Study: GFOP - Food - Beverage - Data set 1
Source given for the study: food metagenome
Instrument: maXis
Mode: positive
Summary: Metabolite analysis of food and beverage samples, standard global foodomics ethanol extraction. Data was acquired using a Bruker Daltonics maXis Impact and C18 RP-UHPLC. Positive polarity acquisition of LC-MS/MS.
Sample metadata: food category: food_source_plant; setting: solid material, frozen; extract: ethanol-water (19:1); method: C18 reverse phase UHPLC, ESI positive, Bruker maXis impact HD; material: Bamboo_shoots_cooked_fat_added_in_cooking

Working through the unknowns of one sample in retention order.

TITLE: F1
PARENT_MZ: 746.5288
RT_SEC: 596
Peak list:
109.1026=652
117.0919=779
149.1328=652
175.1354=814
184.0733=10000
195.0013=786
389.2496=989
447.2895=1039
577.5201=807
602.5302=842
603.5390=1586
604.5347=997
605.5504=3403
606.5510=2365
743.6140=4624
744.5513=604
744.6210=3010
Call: Low-mass fragments fit 149.1328 C11H17+, 117.0919 C6H13O2+. No formula scored well. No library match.

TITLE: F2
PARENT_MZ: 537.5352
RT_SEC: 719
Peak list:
281.2957=1365 [C18H37N2+]
282.2800=10000 [C18H36NO+]
283.2828=1750
299.3054=2429
300.3085=475
537.5369=438 [C34H69N2O2+ (precursor)]
Call: Tentatively N-[2-(hexadecanoylamino)ethyl]hexadecanamide, CCCCCCCCCCCCCCCC(=O)NCCNC(=O)CCCCCCCCCCCCCCC or a related isomer (C34H68N2O2, [M+H]+). Class: Fatty Acyls. (p = 0.68).
Structure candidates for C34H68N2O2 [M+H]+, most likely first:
- N-[2-(hexadecanoylamino)ethyl]hexadecanamide, CCCCCCCCCCCCCCCC(=O)NCCNC(=O)CCCCCCCCCCCCCCC (0.68)
- not listed (0.32)

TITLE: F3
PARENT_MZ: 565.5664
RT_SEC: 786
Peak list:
281.2931=1506
282.2787=8354
283.2877=1580
299.3074=2142 [C18H39N2O+]
309.3273=1512 [C20H41N2+]
310.3116=10000 [C20H40NO+]
311.3140=2170
327.3389=2866 [C20H43N2O+]
328.3446=732
563.3727=605
565.5673=516 [C36H73N2O2+ (precursor)]
Call: Tentatively N-[2-(hexadecanoylamino)ethyl]octadecanamide, CCCCCCCCCCCCCCCCCC(=O)NCCNC(=O)CCCCCCCCCCCCCCC or a related isomer (C36H72N2O2, [M+H]+). (p = 0.64).
Structure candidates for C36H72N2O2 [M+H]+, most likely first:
- N-[2-(hexadecanoylamino)ethyl]octadecanamide, CCCCCCCCCCCCCCCCCC(=O)NCCNC(=O)CCCCCCCCCCCCCCC (0.64)
- not listed (0.36)

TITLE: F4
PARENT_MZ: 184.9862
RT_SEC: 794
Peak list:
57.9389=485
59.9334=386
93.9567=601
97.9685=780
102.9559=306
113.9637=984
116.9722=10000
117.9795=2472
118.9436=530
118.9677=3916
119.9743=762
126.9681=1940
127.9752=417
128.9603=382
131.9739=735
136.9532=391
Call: Likely inorganic or metal-containing ion. (p = 0.80)
